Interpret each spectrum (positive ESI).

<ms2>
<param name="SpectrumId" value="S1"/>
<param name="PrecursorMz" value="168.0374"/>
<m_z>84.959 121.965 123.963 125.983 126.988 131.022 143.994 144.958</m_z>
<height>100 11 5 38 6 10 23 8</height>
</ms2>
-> Reads as inorganic or metal-containing ion. Elutes at 1.3 min.

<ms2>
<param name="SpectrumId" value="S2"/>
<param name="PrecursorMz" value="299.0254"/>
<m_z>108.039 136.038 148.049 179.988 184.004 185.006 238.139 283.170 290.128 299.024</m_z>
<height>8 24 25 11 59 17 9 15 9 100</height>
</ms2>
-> Best ion formula, uncertain: C10H11N4O3S2+. This scan alone may not settle the call. Elutes at 2.9 min.

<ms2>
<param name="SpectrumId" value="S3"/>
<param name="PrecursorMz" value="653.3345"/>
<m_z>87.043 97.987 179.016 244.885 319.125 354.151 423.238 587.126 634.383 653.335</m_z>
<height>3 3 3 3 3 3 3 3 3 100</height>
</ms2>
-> Best ion formula, uncertain: C28H54NaO15+. This ion alone may not settle the call. Elutes at 3.1 min.

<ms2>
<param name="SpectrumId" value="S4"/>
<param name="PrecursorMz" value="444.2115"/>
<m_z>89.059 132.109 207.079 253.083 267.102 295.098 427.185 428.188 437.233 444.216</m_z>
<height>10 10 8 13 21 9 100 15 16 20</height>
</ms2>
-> Mass differences fit NH3 to 427.185. Low-mass fragments fit 89.059 C4H9O2+. Tentative formulas, best first: C23H30N3O6+, score 0.64. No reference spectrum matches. Elutes at 3.4 min.

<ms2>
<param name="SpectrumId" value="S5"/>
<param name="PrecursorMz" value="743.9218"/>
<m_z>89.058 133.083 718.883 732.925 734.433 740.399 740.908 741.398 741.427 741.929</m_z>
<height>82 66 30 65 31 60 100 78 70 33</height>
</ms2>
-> Low-mass fragments fit 89.058 C4H9O2+. Formula: undetermined. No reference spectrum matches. Elutes at 3.7 min.

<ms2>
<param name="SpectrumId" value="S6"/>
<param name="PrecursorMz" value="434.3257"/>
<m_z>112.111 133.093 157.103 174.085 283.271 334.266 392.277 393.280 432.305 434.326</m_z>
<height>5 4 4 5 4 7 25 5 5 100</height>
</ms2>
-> Mass differences fit C3H6 to 392.277. Formula: undetermined. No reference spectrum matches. Elutes at 3.7 min.

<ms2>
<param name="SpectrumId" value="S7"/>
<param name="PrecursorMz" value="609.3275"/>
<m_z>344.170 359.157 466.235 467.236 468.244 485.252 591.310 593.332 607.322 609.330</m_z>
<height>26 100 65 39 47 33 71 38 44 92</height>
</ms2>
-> Ion C33H45N4O7+, likely [M+H]+ of C33H44N4O7; structure open. Class: Tetrapyrroles and derivatives. This scan alone may not settle the call. Elutes at 3.7 min.

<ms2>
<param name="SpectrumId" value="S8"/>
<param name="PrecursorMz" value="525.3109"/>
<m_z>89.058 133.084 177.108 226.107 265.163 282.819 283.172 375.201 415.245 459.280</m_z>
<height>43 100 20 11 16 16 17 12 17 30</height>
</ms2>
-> Formula: undetermined. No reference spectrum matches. Elutes at 3.7 min.

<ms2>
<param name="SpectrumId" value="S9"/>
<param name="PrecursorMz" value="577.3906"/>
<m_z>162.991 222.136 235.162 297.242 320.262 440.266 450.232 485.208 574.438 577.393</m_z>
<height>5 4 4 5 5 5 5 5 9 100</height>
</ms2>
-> Best ion formula, uncertain: C28H58NaO10+. This ion alone may not settle the call. Elutes at 5.9 min.

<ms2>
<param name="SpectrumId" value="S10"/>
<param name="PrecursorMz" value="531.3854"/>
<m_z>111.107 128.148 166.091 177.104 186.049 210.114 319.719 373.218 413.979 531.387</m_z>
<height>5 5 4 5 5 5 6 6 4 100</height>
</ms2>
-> Best ion formula, uncertain: C27H56NaO8+. This ion alone may not settle the call. Elutes at 6.7 min.

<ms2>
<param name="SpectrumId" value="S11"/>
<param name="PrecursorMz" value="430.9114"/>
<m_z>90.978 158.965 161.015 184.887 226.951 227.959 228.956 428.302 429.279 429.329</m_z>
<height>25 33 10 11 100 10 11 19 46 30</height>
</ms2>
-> Reads as inorganic or metal-containing ion. This scan alone may not settle the call. Elutes at 10.2 min.

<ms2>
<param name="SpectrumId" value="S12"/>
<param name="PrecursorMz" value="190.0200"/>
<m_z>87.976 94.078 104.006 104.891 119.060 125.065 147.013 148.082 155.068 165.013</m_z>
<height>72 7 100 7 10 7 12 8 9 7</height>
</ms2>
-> Mass differences fit HNCO to 147.013. Formula: undetermined. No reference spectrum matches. Elutes at 10.2 min.

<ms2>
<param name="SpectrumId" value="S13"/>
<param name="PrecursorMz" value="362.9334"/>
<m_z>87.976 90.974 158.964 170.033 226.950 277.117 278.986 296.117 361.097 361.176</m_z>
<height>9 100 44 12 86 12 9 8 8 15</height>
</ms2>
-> Reads as inorganic or metal-containing ion. Elutes at 10.3 min.

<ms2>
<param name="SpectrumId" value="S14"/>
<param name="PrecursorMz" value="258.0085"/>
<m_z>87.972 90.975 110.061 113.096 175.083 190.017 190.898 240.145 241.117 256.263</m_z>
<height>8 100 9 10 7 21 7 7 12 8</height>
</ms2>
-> Reads as inorganic or metal-containing ion. Elutes at 10.4 min.

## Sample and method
Sample origin: Homo sapiens
Acquired on: maXis
Study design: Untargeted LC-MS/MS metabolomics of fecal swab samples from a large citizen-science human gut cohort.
Material: feces
Extract: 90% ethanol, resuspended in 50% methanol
Clinical group: unhealthy (not otherwise specified)
Study: AmericanGut3K dataset
Accession: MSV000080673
